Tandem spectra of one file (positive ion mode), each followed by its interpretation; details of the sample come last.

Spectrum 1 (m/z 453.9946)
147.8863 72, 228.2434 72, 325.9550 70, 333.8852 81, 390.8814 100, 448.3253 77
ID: Likely inorganic or metal-containing ion. RT 25.9 min. Collision energy 55.

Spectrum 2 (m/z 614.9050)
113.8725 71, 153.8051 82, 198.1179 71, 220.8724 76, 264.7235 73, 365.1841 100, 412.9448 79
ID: Likely inorganic or metal-containing ion. RT 28.9 min. Collision energy 55.

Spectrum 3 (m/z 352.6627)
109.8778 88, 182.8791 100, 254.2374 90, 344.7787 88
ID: Likely inorganic or metal-containing ion. RT 27.6 min. Collision energy 55.

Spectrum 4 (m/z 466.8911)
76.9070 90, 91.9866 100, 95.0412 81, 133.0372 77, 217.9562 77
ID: Likely inorganic or metal-containing ion. RT 27.4 min. Collision energy 55.

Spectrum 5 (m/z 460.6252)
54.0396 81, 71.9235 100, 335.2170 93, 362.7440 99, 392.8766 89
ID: Likely inorganic or metal-containing ion. RT 25.4 min. Collision energy 55.

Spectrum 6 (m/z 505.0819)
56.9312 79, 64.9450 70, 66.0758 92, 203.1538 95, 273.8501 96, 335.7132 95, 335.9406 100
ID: Likely inorganic or metal-containing ion. RT 26.5 min. Collision energy 55.

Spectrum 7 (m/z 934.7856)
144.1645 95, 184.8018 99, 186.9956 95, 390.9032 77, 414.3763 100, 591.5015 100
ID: Best ion formula, uncertain: C60H104NO6+. Some main peaks are unassigned, so the spectrum may be mixed. RT 27.9 min. Collision energy 55.

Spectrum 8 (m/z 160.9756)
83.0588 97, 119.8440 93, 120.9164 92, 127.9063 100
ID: Likely inorganic or metal-containing ion. RT 24.8 min. Collision energy 55.

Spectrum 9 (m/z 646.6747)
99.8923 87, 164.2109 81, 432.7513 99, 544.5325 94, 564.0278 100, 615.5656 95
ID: Likely inorganic or metal-containing ion. RT 28.8 min. Collision energy 55.

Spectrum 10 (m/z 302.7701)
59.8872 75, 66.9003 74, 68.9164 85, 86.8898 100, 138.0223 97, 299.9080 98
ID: Likely inorganic or metal-containing ion. RT 28.9 min. Collision energy 55.

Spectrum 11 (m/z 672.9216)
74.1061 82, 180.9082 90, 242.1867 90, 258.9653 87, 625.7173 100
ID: Likely inorganic or metal-containing ion. RT 25.9 min. Collision energy 55.

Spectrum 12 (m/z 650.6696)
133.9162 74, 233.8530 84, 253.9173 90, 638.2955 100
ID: Likely inorganic or metal-containing ion. RT 29.1 min. Collision energy 55.

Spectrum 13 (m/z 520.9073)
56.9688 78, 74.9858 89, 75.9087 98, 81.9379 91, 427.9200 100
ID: Likely inorganic or metal-containing ion. RT 26.7 min. Collision energy 55.

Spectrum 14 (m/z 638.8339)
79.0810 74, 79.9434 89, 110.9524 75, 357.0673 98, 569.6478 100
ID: Likely inorganic or metal-containing ion. RT 25.1 min. Collision energy 55.

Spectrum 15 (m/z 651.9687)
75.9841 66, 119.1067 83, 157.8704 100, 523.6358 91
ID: Likely inorganic or metal-containing ion. RT 25.0 min. Collision energy 55.

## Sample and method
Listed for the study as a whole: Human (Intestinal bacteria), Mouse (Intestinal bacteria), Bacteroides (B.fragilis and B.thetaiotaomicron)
Instrument: Thermo Q-Exactive HF
Sample: treatment: 13C-labelled inulin tracer; method: Fmoc-derivatization-LC-HRMS; material: culture medium supernatant; time: 24 h
Study: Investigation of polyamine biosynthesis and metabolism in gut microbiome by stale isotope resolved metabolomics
